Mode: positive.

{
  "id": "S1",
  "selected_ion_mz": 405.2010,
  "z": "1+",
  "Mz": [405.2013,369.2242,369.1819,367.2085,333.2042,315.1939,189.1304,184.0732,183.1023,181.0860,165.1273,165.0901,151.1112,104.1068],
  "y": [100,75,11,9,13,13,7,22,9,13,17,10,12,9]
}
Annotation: Neutral losses: HCl to 369.2242. Fragments with one fitting formula: 165.1273 C11H17O+, 151.1112 C10H15O+, 104.1068 C5H14NO+. Elutes at 788 s.

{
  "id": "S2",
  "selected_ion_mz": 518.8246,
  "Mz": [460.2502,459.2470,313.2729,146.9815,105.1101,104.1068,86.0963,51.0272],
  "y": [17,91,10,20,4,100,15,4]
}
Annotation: Fragments with one fitting formula: 104.1068 C5H14NO+, 86.0963 C5H12N+. Commonly read as 104.1068 (choline), 86.0963 (leucine or isoleucine immonium), though other structures fit. Elutes at 798 s.

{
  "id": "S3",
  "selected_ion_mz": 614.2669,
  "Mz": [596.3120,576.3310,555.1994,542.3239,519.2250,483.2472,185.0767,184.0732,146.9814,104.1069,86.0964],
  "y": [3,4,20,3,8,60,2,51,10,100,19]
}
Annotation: Fragments with one fitting formula: 104.1069 C5H14NO+, 86.0964 C5H12N+. Commonly read as 104.1069 (choline), though other structures fit. Elutes at 795 s.

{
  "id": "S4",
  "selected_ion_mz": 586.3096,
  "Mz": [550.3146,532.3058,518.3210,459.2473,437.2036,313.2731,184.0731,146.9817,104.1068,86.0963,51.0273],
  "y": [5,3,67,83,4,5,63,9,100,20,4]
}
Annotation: Fragments with one fitting formula: 104.1068 C5H14NO+, 86.0963 C5H12N+. Commonly read as 104.1068 (choline), though other structures fit. Ranked ion formulas (unconfirmed): C27H50NNaO9P+ (score 0.35, explains 87%). Elutes at 795 s.

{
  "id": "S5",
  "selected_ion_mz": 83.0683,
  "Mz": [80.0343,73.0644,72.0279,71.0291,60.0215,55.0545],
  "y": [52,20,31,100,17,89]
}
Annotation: Unknown. Elutes at 760 s.

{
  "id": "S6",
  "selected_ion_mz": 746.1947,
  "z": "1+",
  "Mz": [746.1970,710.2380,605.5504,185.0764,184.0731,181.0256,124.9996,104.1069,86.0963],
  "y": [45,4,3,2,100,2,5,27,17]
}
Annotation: Fragments with one fitting formula: 104.1069 C5H14NO+, 86.0963 C5H12N+. Commonly read as 104.1069 (choline), though other structures fit. Elutes at 810 s.

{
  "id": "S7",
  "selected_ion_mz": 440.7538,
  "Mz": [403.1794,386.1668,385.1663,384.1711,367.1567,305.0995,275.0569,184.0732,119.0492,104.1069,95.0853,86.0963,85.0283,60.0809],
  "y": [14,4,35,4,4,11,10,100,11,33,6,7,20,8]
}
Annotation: Fragments with one fitting formula: 104.1069 C5H14NO+, 95.0853 C7H11+, 86.0963 C5H12N+, 85.0283 C4H5O2+, 60.0809 C3H10N+. Commonly read as 104.1069 (choline), 85.0283 (the acylcarnitine marker), though other structures fit. Elutes at 813 s.

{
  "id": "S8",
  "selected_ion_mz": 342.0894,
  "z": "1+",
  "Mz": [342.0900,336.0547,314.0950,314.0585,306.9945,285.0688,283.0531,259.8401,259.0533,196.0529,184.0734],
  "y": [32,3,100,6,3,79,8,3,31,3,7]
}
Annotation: Neutral losses: CO to 314.0950. Ranked ion formulas (unconfirmed): C11H17N3NaO8+ (score 0.12, explains 81%). Elutes at 791 s.

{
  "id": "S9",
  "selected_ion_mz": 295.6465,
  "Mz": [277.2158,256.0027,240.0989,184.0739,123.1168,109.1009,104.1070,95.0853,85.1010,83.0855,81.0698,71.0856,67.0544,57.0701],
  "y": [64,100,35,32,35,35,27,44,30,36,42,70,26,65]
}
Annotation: Fragments with one fitting formula: 95.0853 C7H11+, 85.1010 C6H13+, 83.0855 C6H11+, 81.0698 C6H9+, 71.0856 C5H11+, 67.0544 C5H7+, 57.0701 C4H9+. Elutes at 798 s.

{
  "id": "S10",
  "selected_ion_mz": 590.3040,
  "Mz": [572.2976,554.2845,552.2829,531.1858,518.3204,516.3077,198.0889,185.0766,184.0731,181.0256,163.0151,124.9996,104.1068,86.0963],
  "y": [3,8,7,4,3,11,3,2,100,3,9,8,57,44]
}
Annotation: Fragments with one fitting formula: 104.1068 C5H14NO+, 86.0963 C5H12N+. Commonly read as 104.1068 (choline), though other structures fit. Elutes at 814 s.

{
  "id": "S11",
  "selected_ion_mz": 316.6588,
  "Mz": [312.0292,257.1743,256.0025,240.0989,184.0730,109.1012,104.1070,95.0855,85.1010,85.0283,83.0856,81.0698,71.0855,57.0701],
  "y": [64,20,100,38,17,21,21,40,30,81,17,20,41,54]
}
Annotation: Fragments with one fitting formula: 109.1012 C8H13+, 104.1070 C5H14NO+, 95.0855 C7H11+, 85.1010 C6H13+, 85.0283 C4H5O2+, 83.0856 C6H11+, 81.0698 C6H9+, 71.0855 C5H11+, 57.0701 C4H9+. Commonly read as 104.1070 (choline), though other structures fit. Elutes at 797 s.

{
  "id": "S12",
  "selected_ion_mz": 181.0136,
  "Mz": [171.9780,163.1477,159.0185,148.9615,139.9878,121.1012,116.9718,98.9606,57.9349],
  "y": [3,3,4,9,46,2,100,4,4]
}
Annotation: Likely inorganic or metal-containing ion. Confidence 0.80. Elutes at 807 s.

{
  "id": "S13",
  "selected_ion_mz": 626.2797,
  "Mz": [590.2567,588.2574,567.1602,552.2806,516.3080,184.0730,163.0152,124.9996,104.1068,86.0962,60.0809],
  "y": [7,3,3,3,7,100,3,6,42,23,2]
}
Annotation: Fragments with one fitting formula: 104.1068 C5H14NO+, 86.0962 C5H12N+. Commonly read as 104.1068 (choline), though other structures fit. Elutes at 812 s.

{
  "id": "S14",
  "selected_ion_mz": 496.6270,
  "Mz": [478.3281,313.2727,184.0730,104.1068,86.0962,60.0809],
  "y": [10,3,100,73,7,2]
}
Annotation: Fragments with one fitting formula: 104.1068 C5H14NO+, 86.0962 C5H12N+. Commonly read as 104.1068 (choline), though other structures fit. Elutes at 805 s.

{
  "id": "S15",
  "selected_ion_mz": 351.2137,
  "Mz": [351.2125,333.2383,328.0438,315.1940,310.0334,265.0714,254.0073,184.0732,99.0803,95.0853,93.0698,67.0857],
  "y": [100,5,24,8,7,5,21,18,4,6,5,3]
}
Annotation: Neutral losses: 2 H2O to 315.1940. Fragments with one fitting formula: 99.0803 C6H11O+, 95.0853 C7H11+, 93.0698 C7H9+. Elutes at 806 s.

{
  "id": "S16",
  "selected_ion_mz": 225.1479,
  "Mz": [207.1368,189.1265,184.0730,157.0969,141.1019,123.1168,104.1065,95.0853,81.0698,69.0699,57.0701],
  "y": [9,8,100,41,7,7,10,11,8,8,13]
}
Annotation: Fragments with one fitting formula: 157.0969 C7H13N2O2+, 123.1168 C9H15+, 104.1065 C5H14NO+, 95.0853 C7H11+, 81.0698 C6H9+, 69.0699 C5H9+, 57.0701 C4H9+. Elutes at 807 s.

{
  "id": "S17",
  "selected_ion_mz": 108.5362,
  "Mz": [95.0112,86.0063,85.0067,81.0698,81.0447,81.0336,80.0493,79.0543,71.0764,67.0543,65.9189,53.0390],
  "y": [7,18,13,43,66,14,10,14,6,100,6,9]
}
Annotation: No annotation. Elutes at 760 s.

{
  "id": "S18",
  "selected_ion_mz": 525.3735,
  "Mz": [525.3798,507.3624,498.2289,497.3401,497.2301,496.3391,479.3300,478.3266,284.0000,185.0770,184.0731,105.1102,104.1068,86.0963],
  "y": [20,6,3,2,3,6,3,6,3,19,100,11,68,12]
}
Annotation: Ion formula C26H55NO7P+; adduct and structure open. Class: Glycerophospholipids. The selected precursor is its M+1 isotope peak. Confidence 0.98. Elutes at 802 s.

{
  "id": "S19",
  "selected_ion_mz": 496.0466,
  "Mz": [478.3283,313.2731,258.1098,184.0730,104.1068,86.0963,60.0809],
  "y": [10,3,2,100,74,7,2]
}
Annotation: Fragments with one fitting formula: 104.1068 C5H14NO+, 86.0963 C5H12N+. Commonly read as 104.1068 (choline), though other structures fit. Elutes at 808 s.

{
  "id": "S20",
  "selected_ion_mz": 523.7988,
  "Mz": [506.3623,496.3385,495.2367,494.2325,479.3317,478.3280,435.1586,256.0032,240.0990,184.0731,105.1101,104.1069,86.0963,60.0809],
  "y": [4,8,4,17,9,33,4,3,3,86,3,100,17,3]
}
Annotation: Fragments with one fitting formula: 104.1069 C5H14NO+, 86.0963 C5H12N+. Commonly read as 104.1069 (choline), though other structures fit. Elutes at 801 s.

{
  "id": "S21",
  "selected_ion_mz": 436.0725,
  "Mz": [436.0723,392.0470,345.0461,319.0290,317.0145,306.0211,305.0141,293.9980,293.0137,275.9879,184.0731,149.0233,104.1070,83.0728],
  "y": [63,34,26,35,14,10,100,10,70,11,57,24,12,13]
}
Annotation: Fragments with one fitting formula: 104.1070 C5H14NO+. Elutes at 802 s.

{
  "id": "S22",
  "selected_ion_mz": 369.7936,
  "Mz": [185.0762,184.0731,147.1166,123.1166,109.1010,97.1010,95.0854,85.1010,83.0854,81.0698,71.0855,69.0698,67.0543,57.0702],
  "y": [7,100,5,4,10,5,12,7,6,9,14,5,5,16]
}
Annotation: Fragments with one fitting formula: 147.1166 C11H15+, 109.1010 C8H13+, 97.1010 C7H13+, 95.0854 C7H11+, 85.1010 C6H13+, 83.0854 C6H11+, 81.0698 C6H9+, 71.0855 C5H11+, 69.0698 C5H9+, 67.0543 C5H7+, 57.0702 C4H9+. Elutes at 810 s.

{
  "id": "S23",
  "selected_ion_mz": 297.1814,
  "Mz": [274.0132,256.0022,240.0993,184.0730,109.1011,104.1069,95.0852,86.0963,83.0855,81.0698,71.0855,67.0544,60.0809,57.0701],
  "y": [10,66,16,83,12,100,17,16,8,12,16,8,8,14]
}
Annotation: Fragments with one fitting formula: 109.1011 C8H13+, 104.1069 C5H14NO+, 95.0852 C7H11+, 86.0963 C5H12N+, 83.0855 C6H11+, 81.0698 C6H9+, 71.0855 C5H11+, 67.0544 C5H7+, 60.0809 C3H10N+, 57.0701 C4H9+. Commonly read as 104.1069 (choline), though other structures fit. Elutes at 800 s.

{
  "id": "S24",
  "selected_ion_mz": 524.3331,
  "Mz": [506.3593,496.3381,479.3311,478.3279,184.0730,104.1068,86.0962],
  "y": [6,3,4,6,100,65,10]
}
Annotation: Likely formula C25H50NO8P ([M+H]+, ion C25H51NO8P+). Class: Glycerophospholipids. Confidence 0.96. Elutes at 807 s.
Peak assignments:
- 86.0962 = C5H12N+
- 104.1068 = C5H14NO+
- 184.0730 = C5H15NO4P+
- 478.3279 = C24H49NO6P+ (loss of CH2O2)

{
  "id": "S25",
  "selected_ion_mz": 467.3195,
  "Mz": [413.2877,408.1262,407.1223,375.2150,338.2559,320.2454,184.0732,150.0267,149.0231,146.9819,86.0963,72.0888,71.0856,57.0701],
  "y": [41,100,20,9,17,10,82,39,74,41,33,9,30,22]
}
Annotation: Neutral losses: 3 H2O to 413.2877. Fragments with one fitting formula: 86.0963 C5H12N+, 71.0856 C5H11+, 57.0701 C4H9+. Elutes at 796 s.

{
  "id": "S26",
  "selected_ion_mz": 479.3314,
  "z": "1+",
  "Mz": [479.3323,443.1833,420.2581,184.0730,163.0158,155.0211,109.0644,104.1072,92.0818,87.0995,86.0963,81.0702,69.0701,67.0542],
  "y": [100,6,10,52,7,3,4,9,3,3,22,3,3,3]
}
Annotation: Ion formula probably C24H49NO6P+. The selected precursor is its M+1 isotope peak. Confidence 0.56. Elutes at 808 s.

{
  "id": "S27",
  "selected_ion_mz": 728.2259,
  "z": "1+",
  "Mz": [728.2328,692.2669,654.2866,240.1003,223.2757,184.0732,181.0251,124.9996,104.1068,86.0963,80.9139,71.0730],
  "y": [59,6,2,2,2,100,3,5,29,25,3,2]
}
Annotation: Fragments with one fitting formula: 104.1068 C5H14NO+, 86.0963 C5H12N+. Commonly read as 104.1068 (choline), though other structures fit. Elutes at 798 s.

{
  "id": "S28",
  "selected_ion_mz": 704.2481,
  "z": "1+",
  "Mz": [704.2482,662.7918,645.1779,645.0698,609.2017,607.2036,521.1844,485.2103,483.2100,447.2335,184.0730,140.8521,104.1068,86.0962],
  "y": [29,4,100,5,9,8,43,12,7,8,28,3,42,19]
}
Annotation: Fragments with one fitting formula: 104.1068 C5H14NO+, 86.0962 C5H12N+. Commonly read as 104.1068 (choline), though other structures fit. Ranked ion formulas (unconfirmed): C25H48NNaO18P+ (score 0.18, explains 82%). Elutes at 781 s.

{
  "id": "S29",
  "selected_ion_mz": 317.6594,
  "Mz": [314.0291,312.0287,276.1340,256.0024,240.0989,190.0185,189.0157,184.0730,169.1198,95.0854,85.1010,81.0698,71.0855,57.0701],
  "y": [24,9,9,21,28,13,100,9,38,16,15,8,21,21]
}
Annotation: Fragments with one fitting formula: 95.0854 C7H11+, 85.1010 C6H13+, 81.0698 C6H9+, 71.0855 C5H11+, 57.0701 C4H9+. Elutes at 810 s.

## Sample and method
Sample origin: Homo sapiens
Method: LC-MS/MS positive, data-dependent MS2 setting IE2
Material: serum (reference material SRM 971)
Data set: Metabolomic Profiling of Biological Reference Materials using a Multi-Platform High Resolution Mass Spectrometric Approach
